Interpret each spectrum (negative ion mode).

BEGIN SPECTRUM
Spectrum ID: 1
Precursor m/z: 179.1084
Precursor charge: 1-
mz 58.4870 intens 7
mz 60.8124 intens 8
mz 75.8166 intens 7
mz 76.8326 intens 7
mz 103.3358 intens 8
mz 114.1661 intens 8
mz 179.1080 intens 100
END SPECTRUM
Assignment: The ion is C11H15O2-. A better scan would help confirm this. Observed at 15.7 min. CE 40.

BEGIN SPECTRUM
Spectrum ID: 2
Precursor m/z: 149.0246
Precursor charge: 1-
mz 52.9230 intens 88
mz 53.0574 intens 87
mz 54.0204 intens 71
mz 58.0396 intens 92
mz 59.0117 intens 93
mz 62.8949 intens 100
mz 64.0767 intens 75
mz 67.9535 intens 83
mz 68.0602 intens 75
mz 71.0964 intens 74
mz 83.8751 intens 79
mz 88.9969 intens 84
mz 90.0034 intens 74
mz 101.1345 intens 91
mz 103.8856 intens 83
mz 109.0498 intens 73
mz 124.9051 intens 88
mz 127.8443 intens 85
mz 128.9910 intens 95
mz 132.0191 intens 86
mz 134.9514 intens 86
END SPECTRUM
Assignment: Tentative composition C8H5O3-. A better scan would help confirm this. Some main peaks are unassigned, so the spectrum may be mixed. Observed at 15.7 min. CE 40.

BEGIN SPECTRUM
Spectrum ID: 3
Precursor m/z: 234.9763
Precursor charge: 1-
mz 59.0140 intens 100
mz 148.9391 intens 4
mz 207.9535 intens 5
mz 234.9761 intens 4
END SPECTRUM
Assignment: Candidate ion formulas, none certain: C6H4ClN2O6- 0.10. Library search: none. Observed at 15.7 min. CE 40.

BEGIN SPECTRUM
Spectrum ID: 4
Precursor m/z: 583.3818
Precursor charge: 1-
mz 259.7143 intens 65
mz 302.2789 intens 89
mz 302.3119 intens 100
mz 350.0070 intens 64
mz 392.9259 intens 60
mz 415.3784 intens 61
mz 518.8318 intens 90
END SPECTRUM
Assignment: Tentative composition C28H57NO9P-. The selected precursor is its M+1 isotope peak. Observed at 15.8 min. CE 40.

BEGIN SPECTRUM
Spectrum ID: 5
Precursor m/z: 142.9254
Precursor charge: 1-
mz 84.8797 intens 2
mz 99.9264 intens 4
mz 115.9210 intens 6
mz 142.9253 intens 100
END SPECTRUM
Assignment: Tentative composition C3BrN2-. A better scan would help confirm this. Observed at 15.8 min. CE 40.

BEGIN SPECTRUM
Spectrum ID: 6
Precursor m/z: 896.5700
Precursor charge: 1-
mz 78.9593 intens 90 "O3P-"
mz 115.9216 intens 33
mz 137.0968 intens 31 "C9H13O-"
mz 224.7589 intens 30
mz 255.2337 intens 100 "C16H31O2-"
mz 261.2593 intens 30 "C19H33-"
mz 302.3001 intens 41
mz 327.8876 intens 31
mz 354.8167 intens 30
mz 571.1526 intens 32
mz 746.9852 intens 34
mz 822.5252 intens 65
END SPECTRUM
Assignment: Tentatively the lipid PS 40:5 (C46H80NO10P, [M+CH3COO]-). A better scan would help confirm this. Observed at 15.8 min. CE 40.

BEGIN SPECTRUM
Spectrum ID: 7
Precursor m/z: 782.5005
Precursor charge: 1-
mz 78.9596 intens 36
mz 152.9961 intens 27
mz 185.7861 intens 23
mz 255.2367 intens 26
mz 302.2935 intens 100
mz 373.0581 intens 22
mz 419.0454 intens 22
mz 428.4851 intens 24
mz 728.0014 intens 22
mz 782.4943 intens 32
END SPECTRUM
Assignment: Tentative composition C42H73NO10P-. Some main peaks are unassigned, so the spectrum may be mixed. Observed at 15.8 min. CE 40.

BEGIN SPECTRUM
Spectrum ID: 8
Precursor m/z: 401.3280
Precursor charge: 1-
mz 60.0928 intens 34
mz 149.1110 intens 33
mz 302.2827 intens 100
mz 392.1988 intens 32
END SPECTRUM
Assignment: Tentative composition C23H45O5-. Some main peaks are unassigned, so the spectrum may be mixed. Observed at 15.8 min. CE 40.

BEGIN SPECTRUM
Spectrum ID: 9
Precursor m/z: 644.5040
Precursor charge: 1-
mz 57.0622 intens 4
mz 78.9593 intens 100 "O3P-"
mz 96.9699 intens 29 "H2O4P-"
mz 98.0900 intens 4
mz 210.2033 intens 5
mz 337.9420 intens 5
mz 381.2654 intens 5
mz 543.0499 intens 4
mz 552.4369 intens 5
mz 644.5013 intens 70 "C36H71NO6P- (precursor)"
END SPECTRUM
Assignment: Likely the lipid CerP 36:1;O2 (C36H72NO6P, [M-H]-). Observed at 15.8 min. CE 40.

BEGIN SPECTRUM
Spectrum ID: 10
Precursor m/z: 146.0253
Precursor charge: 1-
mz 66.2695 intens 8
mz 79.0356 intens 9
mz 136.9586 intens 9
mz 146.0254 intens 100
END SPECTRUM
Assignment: Tentative composition C8H4NO2-. A better scan would help confirm this. Observed at 15.8 min. CE 40.

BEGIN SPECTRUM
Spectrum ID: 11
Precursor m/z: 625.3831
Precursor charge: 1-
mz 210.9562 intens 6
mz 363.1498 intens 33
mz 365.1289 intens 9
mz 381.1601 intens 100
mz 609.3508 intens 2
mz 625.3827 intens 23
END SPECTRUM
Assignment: Candidate ion formulas, none certain: C31H61O8S2- 0.25. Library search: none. Observed at 15.8 min. CE 40.

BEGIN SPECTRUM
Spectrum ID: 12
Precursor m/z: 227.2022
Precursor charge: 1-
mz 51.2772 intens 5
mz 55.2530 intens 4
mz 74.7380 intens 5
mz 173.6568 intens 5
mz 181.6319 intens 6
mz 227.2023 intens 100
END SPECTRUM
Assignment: Tentative composition C14H27O2-. A better scan would help confirm this. Observed at 15.8 min. CE 40.

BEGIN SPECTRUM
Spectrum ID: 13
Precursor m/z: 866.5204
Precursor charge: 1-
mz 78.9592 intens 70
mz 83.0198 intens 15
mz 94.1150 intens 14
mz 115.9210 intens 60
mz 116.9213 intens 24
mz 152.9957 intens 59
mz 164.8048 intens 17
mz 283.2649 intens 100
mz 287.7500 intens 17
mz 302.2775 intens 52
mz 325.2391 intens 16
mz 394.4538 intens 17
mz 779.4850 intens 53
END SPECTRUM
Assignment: Tentative composition C46H77NO12P-. Observed at 15.8 min. CE 40.

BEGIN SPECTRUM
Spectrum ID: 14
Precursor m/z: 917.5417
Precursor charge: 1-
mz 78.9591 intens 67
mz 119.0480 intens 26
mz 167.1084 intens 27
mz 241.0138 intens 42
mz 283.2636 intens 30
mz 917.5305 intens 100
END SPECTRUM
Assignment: Likely the lipid PI 38:4;O2 (C47H83O15P, [M-H]-). Observed at 15.9 min. CE 40.

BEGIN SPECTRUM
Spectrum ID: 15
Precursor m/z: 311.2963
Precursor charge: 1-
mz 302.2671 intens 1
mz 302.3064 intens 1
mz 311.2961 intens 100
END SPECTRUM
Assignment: Tentative composition C20H39O2-. A better scan would help confirm this. Observed at 15.9 min. CE 40.

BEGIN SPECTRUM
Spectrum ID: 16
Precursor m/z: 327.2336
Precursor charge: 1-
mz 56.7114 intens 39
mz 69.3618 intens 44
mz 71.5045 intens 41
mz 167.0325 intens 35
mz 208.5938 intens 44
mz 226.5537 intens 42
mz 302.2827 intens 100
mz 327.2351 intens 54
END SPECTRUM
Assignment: Tentative composition C22H31O2-. A better scan would help confirm this. Some main peaks are unassigned, so the spectrum may be mixed. Observed at 15.9 min. CE 40.

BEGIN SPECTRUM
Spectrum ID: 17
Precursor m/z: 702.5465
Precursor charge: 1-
mz 61.9885 intens 7
mz 78.9593 intens 10 "O3P-"
mz 255.2342 intens 100 "C16H31O2-"
END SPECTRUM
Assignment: Likely the lipid PE O-34:1 (C39H78NO7P, [M-H]-). Observed at 15.9 min. CE 40.

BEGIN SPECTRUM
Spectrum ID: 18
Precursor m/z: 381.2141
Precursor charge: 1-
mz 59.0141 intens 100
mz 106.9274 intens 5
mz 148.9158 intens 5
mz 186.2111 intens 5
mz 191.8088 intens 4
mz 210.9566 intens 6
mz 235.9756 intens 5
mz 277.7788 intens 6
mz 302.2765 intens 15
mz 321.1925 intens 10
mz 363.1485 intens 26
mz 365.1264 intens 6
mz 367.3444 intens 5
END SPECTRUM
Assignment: Neutral losses: C2H4O2 to 321.1925. Candidate ion formulas, none certain: C17H33O9- 0.40. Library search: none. Observed at 15.9 min. CE 40.

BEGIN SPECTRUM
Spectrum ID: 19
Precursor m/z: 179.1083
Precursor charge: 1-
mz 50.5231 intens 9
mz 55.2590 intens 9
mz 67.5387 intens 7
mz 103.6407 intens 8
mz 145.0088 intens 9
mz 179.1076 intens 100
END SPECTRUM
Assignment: Tentative composition C11H15O2-. A better scan would help confirm this. Observed at 15.9 min. CE 40.

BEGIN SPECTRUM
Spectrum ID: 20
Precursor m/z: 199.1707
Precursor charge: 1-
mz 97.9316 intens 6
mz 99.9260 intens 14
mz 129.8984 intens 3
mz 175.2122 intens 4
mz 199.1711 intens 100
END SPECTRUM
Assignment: Tentative composition C12H23O2-. Observed at 16.0 min. CE 40.

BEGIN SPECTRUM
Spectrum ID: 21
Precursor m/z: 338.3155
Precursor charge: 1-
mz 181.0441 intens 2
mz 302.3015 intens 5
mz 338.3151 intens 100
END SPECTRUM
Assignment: Tentative composition C22H41O2-. The selected precursor is its M+1 isotope peak. Observed at 16.0 min. CE 40.

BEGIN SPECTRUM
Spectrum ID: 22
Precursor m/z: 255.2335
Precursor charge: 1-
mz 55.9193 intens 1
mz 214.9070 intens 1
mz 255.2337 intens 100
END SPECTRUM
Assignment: The ion is C16H31O2-. A better scan would help confirm this. Observed at 16.0 min. CE 40.

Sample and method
Source: Mus musculus
Acquired on: Thermo Q Exactive HF hybrid Orbitrap
Study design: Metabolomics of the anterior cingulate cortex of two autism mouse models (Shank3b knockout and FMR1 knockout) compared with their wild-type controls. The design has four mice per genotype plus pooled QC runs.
Genotype: wild type
Strain: C57 (wild-type control for Shank3b)
Material: anterior cingulate cortex
Run details: chromatography: Reversed phase; Thermo Hypersil GOLD aQ (100 x 2.1mm,1.9um); treatment: WT
Dataset: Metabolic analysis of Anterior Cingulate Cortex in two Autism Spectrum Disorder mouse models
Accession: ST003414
